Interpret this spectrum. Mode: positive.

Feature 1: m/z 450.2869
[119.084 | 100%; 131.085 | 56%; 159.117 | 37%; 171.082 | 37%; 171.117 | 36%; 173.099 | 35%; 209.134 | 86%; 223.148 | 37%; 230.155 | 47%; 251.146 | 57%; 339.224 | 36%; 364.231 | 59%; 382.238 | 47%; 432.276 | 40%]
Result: Losses from the precursor: H2O to 432.276. Fragments: 364.231 C24H30NO2+, 251.146 C11H23O6+, 209.134 C16H17+, 119.084 C9H11+. Tentative composition C25H40NO6+. (p = 0.83). RT 2.8 min.
Candidates for C25H39NO6 [M+H]+, with the chance of each: Aspochalasin L, COC1CC(=O)C23C(=O)NC(CC(C)C)C2C(C)=C(C)C(O)C3C=C(C)CCC(O)C1O 13%; not listed 87%

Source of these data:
MS platform: Maxis II HD Bruker q-TOF
Preparation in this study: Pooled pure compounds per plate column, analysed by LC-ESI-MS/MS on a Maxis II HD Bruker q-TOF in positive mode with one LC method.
Material: decanedioic acid
Run type: standard
Title: NIH NGC Natural Products 2406 Standards analyzed by untargeted LC-MS/MS in positive ionization mode - part 1
